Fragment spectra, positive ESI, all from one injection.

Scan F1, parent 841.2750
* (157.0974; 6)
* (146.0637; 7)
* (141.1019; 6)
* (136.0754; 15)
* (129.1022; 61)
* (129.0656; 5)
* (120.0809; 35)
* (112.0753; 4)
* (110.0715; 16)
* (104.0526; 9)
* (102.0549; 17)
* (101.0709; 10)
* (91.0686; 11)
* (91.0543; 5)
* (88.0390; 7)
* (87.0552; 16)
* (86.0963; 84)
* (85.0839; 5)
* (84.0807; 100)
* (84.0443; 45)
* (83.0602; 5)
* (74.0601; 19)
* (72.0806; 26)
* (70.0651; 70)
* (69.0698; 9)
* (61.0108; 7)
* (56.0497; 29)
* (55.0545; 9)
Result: By mass alone: 157.0974 C7H13N2O2+, 141.1019 C7H13N2O+, 136.0754 C8H10NO+, 129.1022 C6H13N2O+, 120.0809 C8H10N+, 110.0715 C5H8N3+, 102.0549 C4H8NO2+, 101.0709 C4H9N2O+, 91.0543 C7H7+, 88.0390 C3H6NO2+, 87.0552 C3H7N2O+, 86.0963 C5H12N+, 84.0807 C5H10N+, 84.0443 C4H6NO+, 74.0601 C3H8NO+, 72.0806 C4H10N+, 70.0651 C4H8N+, 69.0698 C5H9+, 56.0497 C3H6N+, 55.0545 C4H7+. Commonly read as 136.0754 (tyrosine immonium), 120.0809 (phenylalanine immonium), 110.0715 (histidine immonium), though other structures fit. No formula scored well. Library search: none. Retention 315 s.

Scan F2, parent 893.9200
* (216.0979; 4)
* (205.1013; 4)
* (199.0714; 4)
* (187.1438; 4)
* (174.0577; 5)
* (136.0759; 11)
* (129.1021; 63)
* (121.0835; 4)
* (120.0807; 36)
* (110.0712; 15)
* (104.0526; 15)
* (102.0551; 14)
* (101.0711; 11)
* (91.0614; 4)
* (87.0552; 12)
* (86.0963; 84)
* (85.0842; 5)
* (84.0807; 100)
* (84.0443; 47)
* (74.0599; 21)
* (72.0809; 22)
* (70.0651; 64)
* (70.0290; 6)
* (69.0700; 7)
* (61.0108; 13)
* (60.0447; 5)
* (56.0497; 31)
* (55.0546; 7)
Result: By mass alone: 136.0759 C8H10NO+, 129.1021 C6H13N2O+, 120.0807 C8H10N+, 110.0712 C5H8N3+, 102.0551 C4H8NO2+, 101.0711 C4H9N2O+, 87.0552 C3H7N2O+, 86.0963 C5H12N+, 84.0807 C5H10N+, 84.0443 C4H6NO+, 74.0599 C3H8NO+, 72.0809 C4H10N+, 70.0651 C4H8N+, 70.0290 C3H4NO+, 69.0700 C5H9+, 56.0497 C3H6N+, 55.0546 C4H7+. Commonly read as 120.0807 (phenylalanine immonium), 110.0712 (histidine immonium), 86.0963 (leucine or isoleucine immonium), though other structures fit. No formula scored well. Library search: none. Retention 316 s.

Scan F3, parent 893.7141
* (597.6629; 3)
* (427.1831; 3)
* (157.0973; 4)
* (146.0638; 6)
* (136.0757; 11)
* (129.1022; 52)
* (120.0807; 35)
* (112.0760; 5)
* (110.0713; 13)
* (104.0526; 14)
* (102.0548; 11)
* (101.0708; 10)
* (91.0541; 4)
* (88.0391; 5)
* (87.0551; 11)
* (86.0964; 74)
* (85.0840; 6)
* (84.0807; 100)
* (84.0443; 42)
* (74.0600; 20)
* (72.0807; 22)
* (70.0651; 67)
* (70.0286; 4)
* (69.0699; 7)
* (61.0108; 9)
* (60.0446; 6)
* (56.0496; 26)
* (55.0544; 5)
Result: By mass alone: 136.0757 C8H10NO+, 129.1022 C6H13N2O+, 120.0807 C8H10N+, 110.0713 C5H8N3+, 102.0548 C4H8NO2+, 101.0708 C4H9N2O+, 88.0391 C3H6NO2+, 87.0551 C3H7N2O+, 86.0964 C5H12N+, 84.0807 C5H10N+, 84.0443 C4H6NO+, 74.0600 C3H8NO+, 72.0807 C4H10N+, 70.0651 C4H8N+, 69.0699 C5H9+, 60.0446 C2H6NO+, 56.0496 C3H6N+. Commonly read as 120.0807 (phenylalanine immonium), 86.0964 (leucine or isoleucine immonium), 84.0807 (lysine or pipecolate immonium), though other structures fit. No formula scored well. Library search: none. Retention 316 s.

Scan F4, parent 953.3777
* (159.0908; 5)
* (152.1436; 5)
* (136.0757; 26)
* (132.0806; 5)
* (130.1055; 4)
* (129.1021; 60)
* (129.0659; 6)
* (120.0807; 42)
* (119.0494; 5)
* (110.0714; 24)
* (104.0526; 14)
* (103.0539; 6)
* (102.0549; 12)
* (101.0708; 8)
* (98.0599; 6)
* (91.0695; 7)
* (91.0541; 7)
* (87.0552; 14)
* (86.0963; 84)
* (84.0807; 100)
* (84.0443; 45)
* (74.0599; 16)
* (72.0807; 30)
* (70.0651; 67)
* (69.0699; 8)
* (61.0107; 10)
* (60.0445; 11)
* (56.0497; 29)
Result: By mass alone: 152.1436 C10H18N+, 136.0757 C8H10NO+, 129.1021 C6H13N2O+, 129.0659 C5H9N2O2+, 120.0807 C8H10N+, 110.0714 C5H8N3+, 103.0539 C8H7+, 102.0549 C4H8NO2+, 101.0708 C4H9N2O+, 98.0599 C5H8NO+, 91.0541 C7H7+, 87.0552 C3H7N2O+, 86.0963 C5H12N+, 84.0807 C5H10N+, 84.0443 C4H6NO+, 74.0599 C3H8NO+, 72.0807 C4H10N+, 70.0651 C4H8N+, 69.0699 C5H9+, 60.0445 C2H6NO+, 56.0497 C3H6N+. Commonly read as 136.0757 (tyrosine immonium), 120.0807 (phenylalanine immonium), 110.0714 (histidine immonium), though other structures fit. No formula scored well. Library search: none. Retention 319 s.

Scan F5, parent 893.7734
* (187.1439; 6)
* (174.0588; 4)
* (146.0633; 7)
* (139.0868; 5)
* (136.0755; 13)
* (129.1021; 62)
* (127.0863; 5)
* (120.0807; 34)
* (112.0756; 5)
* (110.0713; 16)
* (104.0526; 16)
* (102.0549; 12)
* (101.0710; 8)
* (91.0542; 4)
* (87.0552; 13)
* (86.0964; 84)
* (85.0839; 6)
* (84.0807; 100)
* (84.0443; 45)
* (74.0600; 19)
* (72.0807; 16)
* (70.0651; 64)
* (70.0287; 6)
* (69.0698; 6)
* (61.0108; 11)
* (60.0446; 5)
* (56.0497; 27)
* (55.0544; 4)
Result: By mass alone: 136.0755 C8H10NO+, 129.1021 C6H13N2O+, 127.0863 C6H11N2O+, 120.0807 C8H10N+, 110.0713 C5H8N3+, 102.0549 C4H8NO2+, 101.0710 C4H9N2O+, 87.0552 C3H7N2O+, 86.0964 C5H12N+, 84.0807 C5H10N+, 84.0443 C4H6NO+, 74.0600 C3H8NO+, 72.0807 C4H10N+, 70.0651 C4H8N+, 70.0287 C3H4NO+, 69.0698 C5H9+, 56.0497 C3H6N+. Commonly read as 120.0807 (phenylalanine immonium), 110.0713 (histidine immonium), 86.0964 (leucine or isoleucine immonium), though other structures fit. No formula scored well. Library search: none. Retention 319 s.

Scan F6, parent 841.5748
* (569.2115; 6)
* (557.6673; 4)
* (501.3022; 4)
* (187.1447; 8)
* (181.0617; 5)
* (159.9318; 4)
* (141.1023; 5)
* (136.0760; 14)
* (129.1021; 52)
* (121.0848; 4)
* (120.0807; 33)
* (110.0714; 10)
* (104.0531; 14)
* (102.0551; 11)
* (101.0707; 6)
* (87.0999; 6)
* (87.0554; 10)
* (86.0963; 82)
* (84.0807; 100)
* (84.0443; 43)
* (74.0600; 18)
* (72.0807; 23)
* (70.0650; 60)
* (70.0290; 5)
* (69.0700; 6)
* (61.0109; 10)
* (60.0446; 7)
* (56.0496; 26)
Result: By mass alone: 136.0760 C8H10NO+, 129.1021 C6H13N2O+, 120.0807 C8H10N+, 110.0714 C5H8N3+, 102.0551 C4H8NO2+, 101.0707 C4H9N2O+, 87.0554 C3H7N2O+, 86.0963 C5H12N+, 84.0807 C5H10N+, 84.0443 C4H6NO+, 74.0600 C3H8NO+, 72.0807 C4H10N+, 70.0650 C4H8N+, 69.0700 C5H9+, 60.0446 C2H6NO+, 56.0496 C3H6N+. Commonly read as 120.0807 (phenylalanine immonium), 86.0963 (leucine or isoleucine immonium), 84.0807 (lysine or pipecolate immonium), though other structures fit. No formula scored well. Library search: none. Retention 319 s.

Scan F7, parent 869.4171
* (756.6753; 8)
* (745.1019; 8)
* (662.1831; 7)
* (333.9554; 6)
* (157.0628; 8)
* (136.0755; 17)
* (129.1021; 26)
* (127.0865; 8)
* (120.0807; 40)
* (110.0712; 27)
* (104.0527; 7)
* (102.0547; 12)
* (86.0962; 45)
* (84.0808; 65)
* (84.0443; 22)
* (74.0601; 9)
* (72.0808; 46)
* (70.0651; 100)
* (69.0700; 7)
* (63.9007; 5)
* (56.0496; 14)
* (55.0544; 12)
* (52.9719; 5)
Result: By mass alone: 136.0755 C8H10NO+, 129.1021 C6H13N2O+, 127.0865 C6H11N2O+, 120.0807 C8H10N+, 110.0712 C5H8N3+, 102.0547 C4H8NO2+, 86.0962 C5H12N+, 84.0808 C5H10N+, 84.0443 C4H6NO+, 74.0601 C3H8NO+, 72.0808 C4H10N+, 70.0651 C4H8N+, 69.0700 C5H9+, 56.0496 C3H6N+, 55.0544 C4H7+. Commonly read as 136.0755 (tyrosine immonium), 120.0807 (phenylalanine immonium), 110.0712 (histidine immonium), though other structures fit. No formula scored well. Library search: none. Retention 320 s.

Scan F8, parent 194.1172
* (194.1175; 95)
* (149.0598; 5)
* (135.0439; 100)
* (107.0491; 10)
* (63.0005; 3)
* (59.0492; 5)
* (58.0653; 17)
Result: Tentatively (4-carboxyphenyl)methyl-trimethylazanium, C[N+](C)(C)Cc1ccc(C(=O)O)cc1 (C11H16NO2, [M]+). Confidence 0.57. Retention 320 s.
Annotated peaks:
58.0653 C3H8N+
59.0492 C3H7O+
107.0491 C7H7O+ (C4H9NO lost)
135.0439 C8H7O2+ (C3H9N lost)
149.0598 C9H9O2+ (C2H7N lost)
194.1175 C11H16NO2+ precursor
Chance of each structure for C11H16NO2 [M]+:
(4-carboxyphenyl)methyl-trimethylazanium, C[N+](C)(C)Cc1ccc(C(=O)O)cc1 (0.57)
(3-carboxyphenyl)methyl-trimethylazanium, C[N+](C)(C)Cc1cccc(C(=O)O)c1 (0.06)
something else (0.37)

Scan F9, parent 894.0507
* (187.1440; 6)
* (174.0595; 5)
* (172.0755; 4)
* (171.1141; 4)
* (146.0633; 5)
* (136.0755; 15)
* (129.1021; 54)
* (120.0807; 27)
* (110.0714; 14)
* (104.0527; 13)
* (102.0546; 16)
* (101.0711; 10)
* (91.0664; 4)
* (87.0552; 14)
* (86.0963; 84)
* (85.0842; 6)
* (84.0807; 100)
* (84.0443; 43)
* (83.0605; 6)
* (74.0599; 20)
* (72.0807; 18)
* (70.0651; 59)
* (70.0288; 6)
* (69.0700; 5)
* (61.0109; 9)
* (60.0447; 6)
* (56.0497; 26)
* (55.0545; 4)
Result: By mass alone: 136.0755 C8H10NO+, 129.1021 C6H13N2O+, 120.0807 C8H10N+, 110.0714 C5H8N3+, 102.0546 C4H8NO2+, 101.0711 C4H9N2O+, 87.0552 C3H7N2O+, 86.0963 C5H12N+, 84.0807 C5H10N+, 84.0443 C4H6NO+, 83.0605 C4H7N2+, 74.0599 C3H8NO+, 72.0807 C4H10N+, 70.0651 C4H8N+, 70.0288 C3H4NO+, 60.0447 C2H6NO+, 56.0497 C3H6N+. Commonly read as 120.0807 (phenylalanine immonium), 86.0963 (leucine or isoleucine immonium), 84.0807 (lysine or pipecolate immonium), though other structures fit. No formula scored well. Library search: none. Retention 321 s.

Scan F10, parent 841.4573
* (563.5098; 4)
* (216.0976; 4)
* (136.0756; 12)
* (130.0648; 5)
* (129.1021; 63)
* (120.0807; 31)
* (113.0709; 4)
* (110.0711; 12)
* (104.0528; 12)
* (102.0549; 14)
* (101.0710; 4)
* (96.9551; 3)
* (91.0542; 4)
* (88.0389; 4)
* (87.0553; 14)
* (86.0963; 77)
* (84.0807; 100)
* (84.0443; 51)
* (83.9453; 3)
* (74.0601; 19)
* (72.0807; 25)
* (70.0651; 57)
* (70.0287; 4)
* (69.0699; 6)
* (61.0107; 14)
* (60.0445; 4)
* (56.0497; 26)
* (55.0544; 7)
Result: By mass alone: 136.0756 C8H10NO+, 130.0648 C9H8N+, 129.1021 C6H13N2O+, 120.0807 C8H10N+, 110.0711 C5H8N3+, 102.0549 C4H8NO2+, 87.0553 C3H7N2O+, 86.0963 C5H12N+, 84.0807 C5H10N+, 84.0443 C4H6NO+, 74.0601 C3H8NO+, 72.0807 C4H10N+, 70.0651 C4H8N+, 69.0699 C5H9+, 56.0497 C3H6N+, 55.0544 C4H7+. Commonly read as 120.0807 (phenylalanine immonium), 86.0963 (leucine or isoleucine immonium), 84.0807 (lysine or pipecolate immonium), though other structures fit. No formula scored well. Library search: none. Retention 322 s.

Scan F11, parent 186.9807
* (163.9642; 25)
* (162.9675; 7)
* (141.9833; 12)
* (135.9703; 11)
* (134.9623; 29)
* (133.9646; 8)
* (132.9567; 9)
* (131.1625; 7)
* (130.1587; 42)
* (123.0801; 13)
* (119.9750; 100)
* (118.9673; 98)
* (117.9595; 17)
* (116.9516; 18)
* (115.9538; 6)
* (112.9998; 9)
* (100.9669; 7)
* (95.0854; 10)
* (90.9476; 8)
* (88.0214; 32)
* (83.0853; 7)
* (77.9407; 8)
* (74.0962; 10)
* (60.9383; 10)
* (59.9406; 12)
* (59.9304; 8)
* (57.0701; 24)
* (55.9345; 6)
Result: Likely inorganic or metal-containing ion. Confidence 0.80. Retention 322 s.

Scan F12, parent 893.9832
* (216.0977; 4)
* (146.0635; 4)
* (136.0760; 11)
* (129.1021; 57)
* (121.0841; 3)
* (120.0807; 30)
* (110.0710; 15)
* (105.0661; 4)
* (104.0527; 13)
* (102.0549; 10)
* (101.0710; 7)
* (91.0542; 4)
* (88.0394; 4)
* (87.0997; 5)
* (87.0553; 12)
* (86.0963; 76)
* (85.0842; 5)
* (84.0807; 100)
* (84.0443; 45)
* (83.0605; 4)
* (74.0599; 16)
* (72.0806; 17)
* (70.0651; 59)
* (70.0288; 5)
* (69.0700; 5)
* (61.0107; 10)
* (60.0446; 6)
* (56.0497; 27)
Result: By mass alone: 136.0760 C8H10NO+, 129.1021 C6H13N2O+, 120.0807 C8H10N+, 110.0710 C5H8N3+, 102.0549 C4H8NO2+, 101.0710 C4H9N2O+, 87.0553 C3H7N2O+, 86.0963 C5H12N+, 84.0807 C5H10N+, 84.0443 C4H6NO+, 74.0599 C3H8NO+, 72.0806 C4H10N+, 70.0651 C4H8N+, 69.0700 C5H9+, 60.0446 C2H6NO+, 56.0497 C3H6N+. Commonly read as 120.0807 (phenylalanine immonium), 110.0710 (histidine immonium), 86.0963 (leucine or isoleucine immonium), though other structures fit. No formula scored well. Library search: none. Retention 322 s.

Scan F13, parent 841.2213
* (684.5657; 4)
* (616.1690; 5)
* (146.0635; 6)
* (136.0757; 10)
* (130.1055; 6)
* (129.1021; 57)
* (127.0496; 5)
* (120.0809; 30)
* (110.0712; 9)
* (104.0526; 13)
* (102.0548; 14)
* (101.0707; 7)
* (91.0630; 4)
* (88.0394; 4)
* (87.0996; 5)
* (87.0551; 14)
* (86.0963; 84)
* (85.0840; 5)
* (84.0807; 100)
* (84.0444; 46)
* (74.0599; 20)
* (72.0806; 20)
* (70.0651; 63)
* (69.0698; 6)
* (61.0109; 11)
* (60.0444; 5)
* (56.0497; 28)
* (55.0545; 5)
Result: By mass alone: 136.0757 C8H10NO+, 129.1021 C6H13N2O+, 120.0809 C8H10N+, 110.0712 C5H8N3+, 102.0548 C4H8NO2+, 101.0707 C4H9N2O+, 87.0551 C3H7N2O+, 86.0963 C5H12N+, 84.0807 C5H10N+, 84.0444 C4H6NO+, 74.0599 C3H8NO+, 72.0806 C4H10N+, 70.0651 C4H8N+, 69.0698 C5H9+, 60.0444 C2H6NO+, 56.0497 C3H6N+. Commonly read as 120.0809 (phenylalanine immonium), 86.0963 (leucine or isoleucine immonium), 84.0807 (lysine or pipecolate immonium), though other structures fit. No formula scored well. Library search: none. Retention 323 s.

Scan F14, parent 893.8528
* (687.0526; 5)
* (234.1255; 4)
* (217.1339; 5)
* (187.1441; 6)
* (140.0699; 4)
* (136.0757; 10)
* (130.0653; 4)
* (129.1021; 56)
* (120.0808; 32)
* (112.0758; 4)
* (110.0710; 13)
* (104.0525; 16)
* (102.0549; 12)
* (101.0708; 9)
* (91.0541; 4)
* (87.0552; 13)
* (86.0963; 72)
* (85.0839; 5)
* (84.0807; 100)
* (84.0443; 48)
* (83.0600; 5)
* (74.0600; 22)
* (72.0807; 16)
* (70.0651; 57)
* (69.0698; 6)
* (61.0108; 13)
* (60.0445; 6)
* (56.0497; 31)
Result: By mass alone: 136.0757 C8H10NO+, 129.1021 C6H13N2O+, 120.0808 C8H10N+, 110.0710 C5H8N3+, 102.0549 C4H8NO2+, 101.0708 C4H9N2O+, 87.0552 C3H7N2O+, 86.0963 C5H12N+, 84.0807 C5H10N+, 84.0443 C4H6NO+, 74.0600 C3H8NO+, 72.0807 C4H10N+, 70.0651 C4H8N+, 69.0698 C5H9+, 60.0445 C2H6NO+, 56.0497 C3H6N+. Commonly read as 120.0808 (phenylalanine immonium), 86.0963 (leucine or isoleucine immonium), 84.0807 (lysine or pipecolate immonium), though other structures fit. No formula scored well. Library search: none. Retention 323 s.

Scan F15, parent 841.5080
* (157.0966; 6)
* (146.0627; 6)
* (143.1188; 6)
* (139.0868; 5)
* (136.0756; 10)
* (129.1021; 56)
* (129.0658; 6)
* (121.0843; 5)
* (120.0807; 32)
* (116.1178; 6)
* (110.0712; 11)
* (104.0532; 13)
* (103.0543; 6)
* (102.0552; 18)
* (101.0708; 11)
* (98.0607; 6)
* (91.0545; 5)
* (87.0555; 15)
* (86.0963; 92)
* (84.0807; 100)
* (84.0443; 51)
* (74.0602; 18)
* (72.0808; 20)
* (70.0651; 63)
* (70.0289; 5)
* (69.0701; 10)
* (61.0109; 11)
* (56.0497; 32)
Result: By mass alone: 157.0966 C7H13N2O2+, 139.0868 C7H11N2O+, 136.0756 C8H10NO+, 129.1021 C6H13N2O+, 129.0658 C5H9N2O2+, 120.0807 C8H10N+, 116.1178 C5H14N3+, 110.0712 C5H8N3+, 103.0543 C8H7+, 102.0552 C4H8NO2+, 101.0708 C4H9N2O+, 91.0545 C7H7+, 87.0555 C3H7N2O+, 86.0963 C5H12N+, 84.0807 C5H10N+, 84.0443 C4H6NO+, 74.0602 C3H8NO+, 72.0808 C4H10N+, 70.0651 C4H8N+, 70.0289 C3H4NO+, 69.0701 C5H9+, 56.0497 C3H6N+. Commonly read as 120.0807 (phenylalanine immonium), 86.0963 (leucine or isoleucine immonium), 84.0807 (lysine or pipecolate immonium), though other structures fit. No formula scored well. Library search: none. Retention 324 s.

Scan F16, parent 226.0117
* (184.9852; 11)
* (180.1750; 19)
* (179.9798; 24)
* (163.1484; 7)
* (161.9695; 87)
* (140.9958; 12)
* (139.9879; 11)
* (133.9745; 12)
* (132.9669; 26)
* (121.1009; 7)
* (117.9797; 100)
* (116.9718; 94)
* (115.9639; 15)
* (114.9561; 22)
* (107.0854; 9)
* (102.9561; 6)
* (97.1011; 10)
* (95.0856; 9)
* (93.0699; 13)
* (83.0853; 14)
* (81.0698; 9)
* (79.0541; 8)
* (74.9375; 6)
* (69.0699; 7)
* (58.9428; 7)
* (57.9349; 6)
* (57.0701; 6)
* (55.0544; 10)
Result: Likely inorganic or metal-containing ion. Confidence 0.80. Retention 326 s.

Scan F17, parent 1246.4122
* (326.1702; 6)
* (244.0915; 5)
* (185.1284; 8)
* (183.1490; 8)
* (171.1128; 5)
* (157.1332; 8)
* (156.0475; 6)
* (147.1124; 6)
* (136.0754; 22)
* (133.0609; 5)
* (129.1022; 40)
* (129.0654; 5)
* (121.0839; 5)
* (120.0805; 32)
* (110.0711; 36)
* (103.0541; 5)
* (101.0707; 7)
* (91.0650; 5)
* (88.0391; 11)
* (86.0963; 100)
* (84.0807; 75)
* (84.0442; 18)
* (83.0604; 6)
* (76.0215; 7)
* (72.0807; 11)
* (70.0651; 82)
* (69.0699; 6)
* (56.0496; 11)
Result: By mass alone: 157.1332 C8H17N2O+, 147.1124 C6H15N2O2+, 136.0754 C8H10NO+, 129.1022 C6H13N2O+, 129.0654 C5H9N2O2+, 120.0805 C8H10N+, 110.0711 C5H8N3+, 101.0707 C4H9N2O+, 88.0391 C3H6NO2+, 86.0963 C5H12N+, 84.0807 C5H10N+, 84.0442 C4H6NO+, 83.0604 C4H7N2+, 72.0807 C4H10N+, 70.0651 C4H8N+, 69.0699 C5H9+, 56.0496 C3H6N+. Commonly read as 136.0754 (tyrosine immonium), 120.0805 (phenylalanine immonium), 110.0711 (histidine immonium), though other structures fit. No formula scored well. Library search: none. Retention 327 s.

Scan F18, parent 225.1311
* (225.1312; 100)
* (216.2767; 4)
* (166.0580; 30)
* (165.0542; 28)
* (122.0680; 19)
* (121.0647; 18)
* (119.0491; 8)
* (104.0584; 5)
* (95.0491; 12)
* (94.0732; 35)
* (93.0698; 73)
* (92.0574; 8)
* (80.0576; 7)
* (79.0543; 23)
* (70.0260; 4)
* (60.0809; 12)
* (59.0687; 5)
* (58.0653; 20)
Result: Neutral losses: C3H9N to 166.0580. By mass alone: 121.0647 C8H9O+, 95.0491 C6H7O+, 93.0698 C7H9+, 79.0543 C6H7+, 60.0809 C3H10N+, 58.0653 C3H8N+. No formula scored well. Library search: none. Retention 327 s.

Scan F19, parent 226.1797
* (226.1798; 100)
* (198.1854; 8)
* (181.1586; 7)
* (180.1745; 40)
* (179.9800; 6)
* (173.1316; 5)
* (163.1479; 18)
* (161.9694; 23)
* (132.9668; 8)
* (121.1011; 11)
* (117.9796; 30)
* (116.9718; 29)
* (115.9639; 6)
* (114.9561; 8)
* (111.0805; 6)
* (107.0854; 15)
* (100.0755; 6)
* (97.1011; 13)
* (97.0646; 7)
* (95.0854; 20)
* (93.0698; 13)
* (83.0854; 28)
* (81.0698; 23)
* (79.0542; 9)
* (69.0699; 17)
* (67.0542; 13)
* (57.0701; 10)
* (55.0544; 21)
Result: Best ion formula, uncertain: C13H24NO2+. Confidence 0.81. Retention 327 s.
Annotated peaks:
55.0544 C4H7+
57.0701 C4H9+
67.0542 C5H7+
69.0699 C5H9+
79.0542 C6H7+
81.0698 C6H9+
83.0854 C6H11+
93.0698 C7H9+
95.0854 C7H11+
97.0646 C6H9O+
97.1011 C7H13+
100.0755 C5H10NO+
107.0854 C8H11+
111.0805 C7H11O+
121.1011 C9H13+
163.1479 C12H19+ (CH5NO2 lost)
173.1316 C13H17+ (2 H2O + NH3 lost)
180.1745 C12H22N+ (CH2O2 lost)
181.1586 C12H21O+ (CH3NO lost)
198.1854 C12H24NO+ (CO lost)
226.1798 C13H24NO2+ precursor
Chance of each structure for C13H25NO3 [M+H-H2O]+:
13-amino-13-oxotridecanoic acid, NC(=O)CCCCCCCCCCCC(=O)O (in silico) (0.11)
something else (0.89)

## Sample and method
Organism or sample type: Mus musculus
Mass spectrometer: Q Exactive
Preparation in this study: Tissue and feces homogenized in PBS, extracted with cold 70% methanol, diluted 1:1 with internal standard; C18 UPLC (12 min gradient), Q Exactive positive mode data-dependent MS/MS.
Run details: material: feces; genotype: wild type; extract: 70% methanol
Dataset: BAAT knockout mouse metabolome
